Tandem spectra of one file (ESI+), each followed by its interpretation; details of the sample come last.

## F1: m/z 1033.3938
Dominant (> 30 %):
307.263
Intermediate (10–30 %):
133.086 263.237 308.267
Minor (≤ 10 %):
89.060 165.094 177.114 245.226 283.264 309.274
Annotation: Low-mass fragments fit 133.086 C6H13O3+, 89.060 C4H9O2+. Formula: undetermined. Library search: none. Retention 10.2 min.

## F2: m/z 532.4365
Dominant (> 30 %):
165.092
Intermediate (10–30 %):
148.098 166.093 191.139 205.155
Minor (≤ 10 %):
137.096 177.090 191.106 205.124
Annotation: Tentative composition C33H58NO4+. Likely class: Prenol lipids. Estimated probability 0.58. Retention 11.1 min.
Peaks: 137.096: C9H13O+; 165.092: C10H13O2+; 205.124: C13H17O2+

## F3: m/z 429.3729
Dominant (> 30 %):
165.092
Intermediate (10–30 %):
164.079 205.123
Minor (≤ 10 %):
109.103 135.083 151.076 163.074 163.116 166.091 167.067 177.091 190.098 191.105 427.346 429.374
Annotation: Tentative composition C29H49O2+. A better scan would help confirm this. Estimated probability 0.82. Retention 11.3 min.
Peaks: 151.076: C9H11O2+; 165.092: C10H13O2+; 177.091: C11H13O2+; 205.123: C13H17O2+; 429.374: C29H49O2+ precursor

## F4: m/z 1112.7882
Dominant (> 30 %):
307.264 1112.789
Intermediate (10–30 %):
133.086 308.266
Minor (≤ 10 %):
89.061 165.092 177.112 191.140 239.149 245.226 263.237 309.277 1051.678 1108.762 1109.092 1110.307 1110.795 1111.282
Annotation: Low-mass fragments fit 165.092 C10H13O2+, 133.086 C6H13O3+. Formula: undetermined. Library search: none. Retention 11.3 min.

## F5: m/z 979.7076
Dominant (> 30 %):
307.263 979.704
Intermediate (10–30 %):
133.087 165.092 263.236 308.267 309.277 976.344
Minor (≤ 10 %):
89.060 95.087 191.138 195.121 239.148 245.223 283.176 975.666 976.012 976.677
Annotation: Low-mass fragments fit 165.092 C10H13O2+, 133.087 C6H13O3+. Formula: undetermined. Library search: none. Retention 11.5 min.

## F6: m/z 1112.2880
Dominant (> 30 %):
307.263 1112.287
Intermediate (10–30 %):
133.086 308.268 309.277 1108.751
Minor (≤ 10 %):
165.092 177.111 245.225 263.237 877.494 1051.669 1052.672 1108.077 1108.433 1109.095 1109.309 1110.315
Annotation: Low-mass fragments fit 165.092 C10H13O2+, 133.086 C6H13O3+. Formula: undetermined. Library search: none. Retention 11.5 min.

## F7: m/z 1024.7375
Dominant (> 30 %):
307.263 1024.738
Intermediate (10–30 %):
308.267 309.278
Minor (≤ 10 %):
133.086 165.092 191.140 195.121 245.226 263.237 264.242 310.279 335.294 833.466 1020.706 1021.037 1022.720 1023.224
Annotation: Low-mass fragments fit 165.092 C10H13O2+, 133.086 C6H13O3+. Formula: undetermined. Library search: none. Retention 11.5 min.

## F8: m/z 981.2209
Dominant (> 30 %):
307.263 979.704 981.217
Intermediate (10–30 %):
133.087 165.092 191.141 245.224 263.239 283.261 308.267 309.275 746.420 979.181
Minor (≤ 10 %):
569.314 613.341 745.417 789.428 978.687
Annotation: Low-mass fragments fit 165.092 C10H13O2+, 133.087 C6H13O3+. Formula: undetermined. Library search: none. Retention 12.1 min.

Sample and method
Source given for the study: food metagenome
Instrument: maXis
Sample: material: Juice_with_coconut; food category: food_source_plant; setting: liquid; method: C18 reverse phase UHPLC, ESI positive, Bruker maXis impact HD; extract: ethanol-water (9:1)
Title: GFOP - Food - Beverage - Data set 1
